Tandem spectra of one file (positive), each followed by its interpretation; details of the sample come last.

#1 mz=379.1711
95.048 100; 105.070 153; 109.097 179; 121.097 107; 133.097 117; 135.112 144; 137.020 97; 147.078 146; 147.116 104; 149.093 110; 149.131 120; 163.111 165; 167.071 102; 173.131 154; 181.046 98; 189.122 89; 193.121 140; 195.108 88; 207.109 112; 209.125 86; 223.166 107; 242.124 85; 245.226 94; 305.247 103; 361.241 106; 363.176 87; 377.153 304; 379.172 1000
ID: By mass alone: 167.071 C9H11O3+, 135.112 C5H15N2O2+, 121.097 C4H13N2O2+, 105.070 C8H9+. Formula: undetermined. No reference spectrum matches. Retention time: 3.6 min.

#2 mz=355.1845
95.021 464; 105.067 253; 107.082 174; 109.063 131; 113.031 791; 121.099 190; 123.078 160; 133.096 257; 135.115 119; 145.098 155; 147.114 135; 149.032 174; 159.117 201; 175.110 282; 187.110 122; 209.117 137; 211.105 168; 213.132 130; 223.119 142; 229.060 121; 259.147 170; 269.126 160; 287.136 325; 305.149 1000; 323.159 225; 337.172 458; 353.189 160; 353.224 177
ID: Losses from the precursor: CH4O to 323.159. By mass alone: 159.117 C12H15+, 107.082 C3H11N2O2+. Formula: undetermined. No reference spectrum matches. Retention time: 3.8 min.

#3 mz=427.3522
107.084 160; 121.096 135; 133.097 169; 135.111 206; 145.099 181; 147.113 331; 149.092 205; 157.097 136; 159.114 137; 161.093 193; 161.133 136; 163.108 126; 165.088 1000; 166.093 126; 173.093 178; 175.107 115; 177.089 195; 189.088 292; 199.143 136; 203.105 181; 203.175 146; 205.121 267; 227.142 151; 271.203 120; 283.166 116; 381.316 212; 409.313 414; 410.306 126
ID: By mass alone: 161.133 C12H17+, 149.092 C5H13N2O3+, 121.096 C4H13N2O2+. Formula: undetermined. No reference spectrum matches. Retention time: 7.6 min.

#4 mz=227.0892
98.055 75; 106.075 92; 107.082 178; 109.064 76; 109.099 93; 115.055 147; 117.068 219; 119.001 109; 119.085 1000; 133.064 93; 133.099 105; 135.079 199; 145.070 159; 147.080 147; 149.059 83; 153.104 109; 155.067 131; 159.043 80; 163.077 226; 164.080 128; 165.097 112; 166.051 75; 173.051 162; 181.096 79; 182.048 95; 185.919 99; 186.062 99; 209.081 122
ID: By mass alone: 119.085 C9H11+, 115.055 C9H7+. Ranked ion formulas (unconfirmed): C9H16NaO5+, score 0.09. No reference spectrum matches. Retention time: 1.9 min.

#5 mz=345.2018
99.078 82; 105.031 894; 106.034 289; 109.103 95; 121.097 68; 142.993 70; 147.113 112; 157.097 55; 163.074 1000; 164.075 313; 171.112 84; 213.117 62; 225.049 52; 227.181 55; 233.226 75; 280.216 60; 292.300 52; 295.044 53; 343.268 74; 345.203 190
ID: By mass alone: 147.113 C6H15N2O2+, 121.097 C4H13N2O2+. Formula: undetermined. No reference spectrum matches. Retention time: 6.2 min.

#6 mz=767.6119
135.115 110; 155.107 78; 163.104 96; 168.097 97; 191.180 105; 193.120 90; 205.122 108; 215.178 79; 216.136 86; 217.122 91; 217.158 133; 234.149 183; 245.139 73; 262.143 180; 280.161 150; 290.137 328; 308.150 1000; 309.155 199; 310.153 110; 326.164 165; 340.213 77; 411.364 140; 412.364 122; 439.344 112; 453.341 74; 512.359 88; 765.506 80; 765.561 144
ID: By mass alone: 155.107 C9H15O2+. Formula: undetermined. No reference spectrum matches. Retention time: 9.4 min.

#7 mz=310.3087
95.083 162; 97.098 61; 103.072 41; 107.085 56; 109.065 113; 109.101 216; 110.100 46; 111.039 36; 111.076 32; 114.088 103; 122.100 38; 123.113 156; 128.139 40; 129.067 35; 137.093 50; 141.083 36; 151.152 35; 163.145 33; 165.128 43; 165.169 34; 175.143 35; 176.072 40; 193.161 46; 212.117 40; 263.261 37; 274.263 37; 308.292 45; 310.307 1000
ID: By mass alone: 109.101 C8H13+, 107.085 C8H11+. Formula: undetermined. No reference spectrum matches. Retention time: 8.0 min.

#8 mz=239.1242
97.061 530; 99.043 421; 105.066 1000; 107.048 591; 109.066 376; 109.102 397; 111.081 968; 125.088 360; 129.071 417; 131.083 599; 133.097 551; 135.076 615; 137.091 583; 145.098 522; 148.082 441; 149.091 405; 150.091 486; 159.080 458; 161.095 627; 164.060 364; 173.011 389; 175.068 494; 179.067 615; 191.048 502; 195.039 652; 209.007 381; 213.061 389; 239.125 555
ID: Composition C11H20NaO4+; not identified further. Another ion of the same compound would help confirm this. Much of the strong signal is not assigned to this ion. Retention time: 2.5 min.

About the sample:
Organism: Atta texana
Instrument: maXis
Sample metadata: setting: fungus garden layer C; method: C18 reversed phase LC, maXis Q-TOF, ESI positive; extract: dichloromethane-methanol (2:1); material: fungus garden
Study: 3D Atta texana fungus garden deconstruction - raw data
Tags: Atta texana, Fungus-growing Atta texana
